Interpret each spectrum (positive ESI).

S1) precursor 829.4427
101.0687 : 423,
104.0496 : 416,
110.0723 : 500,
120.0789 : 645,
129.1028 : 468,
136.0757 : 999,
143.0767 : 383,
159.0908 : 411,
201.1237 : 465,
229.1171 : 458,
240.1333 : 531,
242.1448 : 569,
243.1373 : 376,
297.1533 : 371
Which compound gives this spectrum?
Small ions: 104.0496 C7H6N+. No confident formula. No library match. Eluted at 5.7 min.

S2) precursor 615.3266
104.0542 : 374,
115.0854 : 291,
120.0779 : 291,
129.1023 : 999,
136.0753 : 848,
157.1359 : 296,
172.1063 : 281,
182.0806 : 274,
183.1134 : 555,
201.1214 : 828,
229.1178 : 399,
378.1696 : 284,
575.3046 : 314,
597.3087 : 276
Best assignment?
Small ions: 115.0854 C5H11N2O+. No confident formula. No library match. Eluted at 6.2 min.

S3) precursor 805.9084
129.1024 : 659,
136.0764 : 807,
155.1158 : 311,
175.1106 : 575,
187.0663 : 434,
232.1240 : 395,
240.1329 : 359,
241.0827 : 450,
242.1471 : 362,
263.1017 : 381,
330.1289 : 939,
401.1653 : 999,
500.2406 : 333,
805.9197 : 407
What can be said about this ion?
Small ions: 136.0764 C8H10NO+. No confident formula. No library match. Eluted at 6.3 min.

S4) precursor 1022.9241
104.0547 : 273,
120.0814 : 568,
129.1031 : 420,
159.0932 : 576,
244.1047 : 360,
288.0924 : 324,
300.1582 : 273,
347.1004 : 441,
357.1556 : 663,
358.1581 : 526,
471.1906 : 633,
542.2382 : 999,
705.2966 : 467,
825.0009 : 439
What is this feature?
No confident formula. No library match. Eluted at 6.1 min.

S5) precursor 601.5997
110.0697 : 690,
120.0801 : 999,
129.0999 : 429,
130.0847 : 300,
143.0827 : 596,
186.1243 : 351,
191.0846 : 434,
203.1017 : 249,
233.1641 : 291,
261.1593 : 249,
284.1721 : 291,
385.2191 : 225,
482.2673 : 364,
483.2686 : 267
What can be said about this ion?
No confident formula. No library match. Eluted at 6.1 min.

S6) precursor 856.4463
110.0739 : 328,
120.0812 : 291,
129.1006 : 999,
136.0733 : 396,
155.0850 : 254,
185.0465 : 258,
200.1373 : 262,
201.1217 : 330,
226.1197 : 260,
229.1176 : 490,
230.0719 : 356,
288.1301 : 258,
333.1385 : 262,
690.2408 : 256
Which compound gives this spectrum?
Small ions: 155.0850 C12H11+. No confident formula. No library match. Eluted at 6.0 min.

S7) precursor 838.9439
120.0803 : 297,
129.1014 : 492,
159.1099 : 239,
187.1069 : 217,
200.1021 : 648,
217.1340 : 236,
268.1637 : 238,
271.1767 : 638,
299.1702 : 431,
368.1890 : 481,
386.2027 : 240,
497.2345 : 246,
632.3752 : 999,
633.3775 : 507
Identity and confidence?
No confident formula. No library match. Eluted at 5.6 min.

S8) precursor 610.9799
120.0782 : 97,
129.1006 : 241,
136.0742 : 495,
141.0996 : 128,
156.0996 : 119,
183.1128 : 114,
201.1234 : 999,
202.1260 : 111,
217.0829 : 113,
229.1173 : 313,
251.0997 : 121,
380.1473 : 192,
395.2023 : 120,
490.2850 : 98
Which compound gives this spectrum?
No confident formula. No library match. Eluted at 6.2 min.

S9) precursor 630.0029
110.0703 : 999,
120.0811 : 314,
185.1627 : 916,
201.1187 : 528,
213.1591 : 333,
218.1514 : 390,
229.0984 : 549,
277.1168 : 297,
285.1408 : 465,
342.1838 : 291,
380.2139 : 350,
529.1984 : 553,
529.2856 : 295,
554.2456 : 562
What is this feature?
No confident formula. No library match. Eluted at 5.9 min.

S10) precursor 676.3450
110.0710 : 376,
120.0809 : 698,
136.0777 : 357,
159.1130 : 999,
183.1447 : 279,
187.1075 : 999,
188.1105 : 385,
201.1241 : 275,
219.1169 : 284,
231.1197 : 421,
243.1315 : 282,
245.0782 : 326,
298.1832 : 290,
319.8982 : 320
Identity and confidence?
No confident formula. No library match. Eluted at 5.9 min.

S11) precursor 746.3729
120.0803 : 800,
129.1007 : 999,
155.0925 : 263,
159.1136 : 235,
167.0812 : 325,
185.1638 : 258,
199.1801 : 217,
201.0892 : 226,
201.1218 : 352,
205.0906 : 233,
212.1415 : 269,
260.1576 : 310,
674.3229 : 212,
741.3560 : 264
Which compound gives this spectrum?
No confident formula. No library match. Eluted at 6.0 min.

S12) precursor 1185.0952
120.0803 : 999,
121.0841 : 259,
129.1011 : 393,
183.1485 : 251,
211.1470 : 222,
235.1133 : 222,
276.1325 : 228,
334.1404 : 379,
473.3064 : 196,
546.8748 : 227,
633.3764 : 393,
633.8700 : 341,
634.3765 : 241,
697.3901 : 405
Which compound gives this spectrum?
No confident formula. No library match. Eluted at 6.3 min.

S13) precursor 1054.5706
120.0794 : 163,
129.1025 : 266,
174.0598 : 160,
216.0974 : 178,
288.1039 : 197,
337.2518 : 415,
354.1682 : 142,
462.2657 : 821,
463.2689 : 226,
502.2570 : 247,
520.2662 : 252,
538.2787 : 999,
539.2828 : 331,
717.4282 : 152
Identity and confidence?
Composition C52H90N2NaO14S2+; not identified further. The selected precursor is its M+1 isotope peak. Eluted at 5.9 min.

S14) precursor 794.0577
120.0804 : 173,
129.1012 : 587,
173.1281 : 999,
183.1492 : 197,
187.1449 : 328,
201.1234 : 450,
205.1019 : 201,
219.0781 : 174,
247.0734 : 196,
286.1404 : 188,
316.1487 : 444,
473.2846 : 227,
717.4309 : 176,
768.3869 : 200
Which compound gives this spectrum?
No confident formula. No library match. Eluted at 5.9 min.

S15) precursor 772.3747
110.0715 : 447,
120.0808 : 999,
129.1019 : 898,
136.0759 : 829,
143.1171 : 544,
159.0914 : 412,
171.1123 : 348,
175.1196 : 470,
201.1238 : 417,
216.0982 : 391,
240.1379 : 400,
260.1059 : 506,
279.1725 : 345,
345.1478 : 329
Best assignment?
No confident formula. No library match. Eluted at 5.6 min.

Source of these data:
Organism: Mus musculus
MS platform: maXis
Preparation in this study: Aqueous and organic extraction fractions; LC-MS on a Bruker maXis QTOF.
Run details: extract: aqueous
Dataset: Mouse dataset
